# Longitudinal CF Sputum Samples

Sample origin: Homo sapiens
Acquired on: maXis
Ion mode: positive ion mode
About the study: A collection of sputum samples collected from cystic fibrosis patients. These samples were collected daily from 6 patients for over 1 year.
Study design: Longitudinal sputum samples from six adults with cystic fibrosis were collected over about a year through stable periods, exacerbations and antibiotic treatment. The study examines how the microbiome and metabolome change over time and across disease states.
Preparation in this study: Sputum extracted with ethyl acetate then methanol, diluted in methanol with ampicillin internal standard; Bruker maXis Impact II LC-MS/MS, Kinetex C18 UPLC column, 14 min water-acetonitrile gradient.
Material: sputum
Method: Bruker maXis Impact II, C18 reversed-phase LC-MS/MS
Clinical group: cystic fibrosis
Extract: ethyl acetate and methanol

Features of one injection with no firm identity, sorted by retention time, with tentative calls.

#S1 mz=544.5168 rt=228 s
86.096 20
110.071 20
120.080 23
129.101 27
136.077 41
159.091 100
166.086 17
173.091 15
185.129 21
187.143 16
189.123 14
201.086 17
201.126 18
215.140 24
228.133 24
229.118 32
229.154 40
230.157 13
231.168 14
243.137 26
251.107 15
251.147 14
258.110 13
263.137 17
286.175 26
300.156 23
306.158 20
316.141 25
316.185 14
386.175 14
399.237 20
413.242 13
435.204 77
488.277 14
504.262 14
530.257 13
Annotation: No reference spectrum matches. No formula scored well. Fragments with one fitting formula: 173.091 C7H13N2O3+, 166.086 C9H12NO2+, 159.091 C10H11N2+, 120.080 C8H10N+, 110.071 C5H8N3+, 86.096 C5H12N+. Possible markers: 159.091 (tryptophan immonium), 120.080 (phenylalanine immonium), 110.071 (histidine immonium).

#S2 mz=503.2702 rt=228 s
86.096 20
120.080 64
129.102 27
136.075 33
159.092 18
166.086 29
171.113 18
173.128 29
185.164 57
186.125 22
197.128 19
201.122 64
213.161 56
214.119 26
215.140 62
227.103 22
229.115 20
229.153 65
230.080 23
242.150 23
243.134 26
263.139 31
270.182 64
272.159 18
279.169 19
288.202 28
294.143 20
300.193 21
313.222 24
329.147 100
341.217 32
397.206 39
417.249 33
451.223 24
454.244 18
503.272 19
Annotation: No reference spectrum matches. Candidate ion formulas, none certain: C22H39N4O9+ 0.09. Precursor loses C6H10O5 to 341.217, C8H13NO5 to 300.193. Fragments with one fitting formula: 171.113 C8H15N2O2+, 159.092 C10H11N2+, 129.102 C6H13N2O+, 120.080 C8H10N+, 86.096 C5H12N+. Possible markers: 159.092 (tryptophan immonium), 120.080 (phenylalanine immonium), 86.096 (leucine or isoleucine immonium).

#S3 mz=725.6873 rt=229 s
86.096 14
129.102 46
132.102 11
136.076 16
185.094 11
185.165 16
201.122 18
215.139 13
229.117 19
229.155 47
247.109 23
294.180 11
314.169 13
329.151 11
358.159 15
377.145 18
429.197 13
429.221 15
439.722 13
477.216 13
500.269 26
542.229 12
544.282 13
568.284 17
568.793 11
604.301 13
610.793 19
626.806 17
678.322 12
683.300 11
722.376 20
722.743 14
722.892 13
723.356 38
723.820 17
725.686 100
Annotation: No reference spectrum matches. No formula scored well. Fragments with one fitting formula: 132.102 C6H14NO2+, 129.102 C6H13N2O+, 86.096 C5H12N+. Possible markers: 86.096 (leucine or isoleucine immonium).

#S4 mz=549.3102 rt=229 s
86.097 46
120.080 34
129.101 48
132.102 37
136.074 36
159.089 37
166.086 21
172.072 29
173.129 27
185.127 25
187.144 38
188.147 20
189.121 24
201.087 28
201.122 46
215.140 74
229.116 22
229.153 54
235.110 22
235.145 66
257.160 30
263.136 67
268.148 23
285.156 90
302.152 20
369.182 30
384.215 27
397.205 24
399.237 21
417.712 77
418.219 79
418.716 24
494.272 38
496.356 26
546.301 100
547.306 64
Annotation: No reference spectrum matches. No formula scored well. Fragments with one fitting formula: 132.102 C6H14NO2+, 120.080 C8H10N+, 86.097 C5H12N+. Possible markers: 120.080 (phenylalanine immonium), 86.097 (leucine or isoleucine immonium).

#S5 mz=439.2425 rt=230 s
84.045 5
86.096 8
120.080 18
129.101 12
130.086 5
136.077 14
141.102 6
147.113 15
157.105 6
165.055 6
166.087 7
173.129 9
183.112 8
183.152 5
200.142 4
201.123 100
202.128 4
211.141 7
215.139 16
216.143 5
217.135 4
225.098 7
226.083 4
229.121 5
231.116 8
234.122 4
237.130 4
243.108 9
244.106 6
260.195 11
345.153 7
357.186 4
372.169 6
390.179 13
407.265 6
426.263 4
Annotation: Ion formula probably C22H35N2O7+. A better scan would help confirm this. (p = 0.78).
Peak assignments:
  231.116 C18H15+
  229.121 C15H17O2+
  215.139 C10H19N2O3+
  201.123 C9H17N2O3+
  183.112 C9H15N2O2+
  173.129 C8H17N2O2+
  166.087 C9H12NO2+
  165.055 C9H9O3+
  147.113 C6H15N2O2+
  141.102 C7H13N2O+
  130.086 C6H12NO2+
  120.080 C8H10N+
  86.096 C5H12N+
  84.045 C4H6NO+

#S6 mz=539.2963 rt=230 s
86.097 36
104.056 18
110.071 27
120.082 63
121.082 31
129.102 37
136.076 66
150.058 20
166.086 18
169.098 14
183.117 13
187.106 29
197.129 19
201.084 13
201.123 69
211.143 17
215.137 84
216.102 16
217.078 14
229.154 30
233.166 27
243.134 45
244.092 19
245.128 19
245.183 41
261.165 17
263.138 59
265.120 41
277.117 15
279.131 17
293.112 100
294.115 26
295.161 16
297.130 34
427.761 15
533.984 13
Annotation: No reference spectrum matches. No formula scored well. Fragments with one fitting formula: 136.076 C8H10NO+, 129.102 C6H13N2O+, 110.071 C5H8N3+, 86.097 C5H12N+. Possible markers: 136.076 (tyrosine immonium), 110.071 (histidine immonium), 86.097 (leucine or isoleucine immonium).

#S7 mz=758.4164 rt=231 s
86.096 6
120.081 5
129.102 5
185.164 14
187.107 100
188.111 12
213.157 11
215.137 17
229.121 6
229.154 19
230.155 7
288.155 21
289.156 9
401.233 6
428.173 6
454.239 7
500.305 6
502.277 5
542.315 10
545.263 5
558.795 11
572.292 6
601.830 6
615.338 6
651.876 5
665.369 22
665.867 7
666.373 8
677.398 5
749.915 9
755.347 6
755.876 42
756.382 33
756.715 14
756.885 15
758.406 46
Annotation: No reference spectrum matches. No formula scored well. Fragments with one fitting formula: 120.081 C8H10N+, 86.096 C5H12N+.

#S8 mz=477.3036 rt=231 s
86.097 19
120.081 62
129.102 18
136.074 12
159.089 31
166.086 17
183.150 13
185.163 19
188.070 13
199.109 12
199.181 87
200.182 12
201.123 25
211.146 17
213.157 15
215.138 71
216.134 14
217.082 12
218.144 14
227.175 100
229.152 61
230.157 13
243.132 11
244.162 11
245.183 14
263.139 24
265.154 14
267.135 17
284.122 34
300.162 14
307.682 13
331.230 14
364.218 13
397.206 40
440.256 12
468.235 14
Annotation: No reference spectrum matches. No formula scored well. Fragments with one fitting formula: 129.102 C6H13N2O+, 120.081 C8H10N+. Possible markers: 120.081 (phenylalanine immonium).

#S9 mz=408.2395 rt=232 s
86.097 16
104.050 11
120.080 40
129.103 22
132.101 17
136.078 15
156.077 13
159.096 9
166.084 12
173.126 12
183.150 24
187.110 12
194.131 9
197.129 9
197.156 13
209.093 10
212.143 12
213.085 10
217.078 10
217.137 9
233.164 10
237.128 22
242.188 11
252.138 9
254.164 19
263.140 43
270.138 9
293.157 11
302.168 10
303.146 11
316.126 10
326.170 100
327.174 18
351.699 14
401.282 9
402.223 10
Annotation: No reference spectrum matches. No formula scored well. Fragments with one fitting formula: 129.103 C6H13N2O+, 120.080 C8H10N+, 86.097 C5H12N+. Possible markers: 120.080 (phenylalanine immonium), 86.097 (leucine or isoleucine immonium).

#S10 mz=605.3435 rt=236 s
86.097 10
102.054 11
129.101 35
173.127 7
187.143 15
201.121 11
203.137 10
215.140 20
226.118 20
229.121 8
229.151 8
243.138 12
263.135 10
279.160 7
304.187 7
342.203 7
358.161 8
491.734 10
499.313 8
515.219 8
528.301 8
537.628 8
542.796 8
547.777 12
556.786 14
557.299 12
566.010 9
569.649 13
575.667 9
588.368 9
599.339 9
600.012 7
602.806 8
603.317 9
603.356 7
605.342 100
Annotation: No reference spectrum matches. No formula scored well. Fragments with one fitting formula: 102.054 C4H8NO2+, 86.097 C5H12N+. Possible markers: 86.097 (leucine or isoleucine immonium).

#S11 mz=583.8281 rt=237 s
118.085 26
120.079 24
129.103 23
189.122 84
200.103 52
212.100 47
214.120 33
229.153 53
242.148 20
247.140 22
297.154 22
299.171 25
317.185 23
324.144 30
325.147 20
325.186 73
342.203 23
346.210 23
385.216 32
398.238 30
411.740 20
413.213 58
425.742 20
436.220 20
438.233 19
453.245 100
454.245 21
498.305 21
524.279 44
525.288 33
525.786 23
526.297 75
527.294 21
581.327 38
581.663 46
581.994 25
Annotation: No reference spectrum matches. No formula scored well. Fragments with one fitting formula: 129.103 C6H13N2O+.

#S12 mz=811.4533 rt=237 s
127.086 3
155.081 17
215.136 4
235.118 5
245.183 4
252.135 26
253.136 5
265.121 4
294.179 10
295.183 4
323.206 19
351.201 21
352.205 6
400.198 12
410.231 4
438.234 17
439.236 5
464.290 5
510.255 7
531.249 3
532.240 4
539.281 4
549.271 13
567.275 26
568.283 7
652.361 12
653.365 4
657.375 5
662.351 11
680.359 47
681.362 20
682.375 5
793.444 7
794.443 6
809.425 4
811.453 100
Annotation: Ion formula probably C37H63N8O12+. (p = 0.59).
Peak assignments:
  811.453 C37H63N8O12+ precursor
  793.444 C37H61N8O11+
  682.375 C31H52N7O10+
  680.359 C31H50N7O10+
  567.275 C25H39N6O9+
  549.271 C29H41O10+
  464.290 C28H38N3O3+
  400.198 C20H26N5O4+
  323.206 C15H31O7+
  265.121 C18H17O2+
  245.183 C8H21N8O+
  155.081 C7H11N2O2+
  127.086 C6H11N2O+

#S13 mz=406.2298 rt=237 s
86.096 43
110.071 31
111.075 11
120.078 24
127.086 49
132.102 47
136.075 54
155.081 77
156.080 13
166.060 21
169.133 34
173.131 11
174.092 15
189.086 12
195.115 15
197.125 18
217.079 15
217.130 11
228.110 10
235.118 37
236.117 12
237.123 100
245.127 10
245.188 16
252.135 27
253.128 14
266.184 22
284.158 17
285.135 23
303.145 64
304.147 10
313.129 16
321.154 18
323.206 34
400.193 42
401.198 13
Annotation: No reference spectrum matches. No formula scored well. Fragments with one fitting formula: 169.133 C9H17N2O+, 155.081 C7H11N2O2+, 132.102 C6H14NO2+, 110.071 C5H8N3+, 86.096 C5H12N+. Possible markers: 110.071 (histidine immonium), 86.096 (leucine or isoleucine immonium).

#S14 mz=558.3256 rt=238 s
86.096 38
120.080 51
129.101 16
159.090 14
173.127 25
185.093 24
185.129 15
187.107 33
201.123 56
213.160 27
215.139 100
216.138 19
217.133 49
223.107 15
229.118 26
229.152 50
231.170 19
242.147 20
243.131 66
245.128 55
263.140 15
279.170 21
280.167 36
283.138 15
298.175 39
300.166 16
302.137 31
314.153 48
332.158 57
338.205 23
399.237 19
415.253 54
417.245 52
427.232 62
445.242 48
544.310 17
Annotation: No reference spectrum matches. No formula scored well. Fragments with one fitting formula: 120.080 C8H10N+, 86.096 C5H12N+. Possible markers: 120.080 (phenylalanine immonium), 86.096 (leucine or isoleucine immonium).

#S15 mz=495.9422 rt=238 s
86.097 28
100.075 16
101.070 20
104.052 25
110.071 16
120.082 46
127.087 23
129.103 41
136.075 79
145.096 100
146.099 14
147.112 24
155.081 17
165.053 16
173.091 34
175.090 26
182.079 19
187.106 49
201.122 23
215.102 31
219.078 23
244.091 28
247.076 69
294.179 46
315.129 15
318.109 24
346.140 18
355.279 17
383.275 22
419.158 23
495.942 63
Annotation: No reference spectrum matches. No formula scored well. Fragments with one fitting formula: 173.091 C7H13N2O3+, 155.081 C7H11N2O2+, 147.112 C6H15N2O2+, 145.096 C6H13N2O2+, 127.087 C6H11N2O+, 101.070 C4H9N2O+, 86.097 C5H12N+. Possible markers: 86.097 (leucine or isoleucine immonium).

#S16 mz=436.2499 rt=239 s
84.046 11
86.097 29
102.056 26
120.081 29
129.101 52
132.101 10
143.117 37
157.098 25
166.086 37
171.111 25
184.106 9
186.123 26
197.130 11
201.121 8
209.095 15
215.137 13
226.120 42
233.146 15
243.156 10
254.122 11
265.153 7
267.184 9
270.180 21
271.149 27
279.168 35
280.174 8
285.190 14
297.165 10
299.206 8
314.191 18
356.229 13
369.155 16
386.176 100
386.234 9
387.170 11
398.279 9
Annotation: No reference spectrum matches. No formula scored well. Fragments with one fitting formula: 166.086 C9H12NO2+, 120.081 C8H10N+, 86.097 C5H12N+. Possible markers: 120.081 (phenylalanine immonium), 86.097 (leucine or isoleucine immonium).
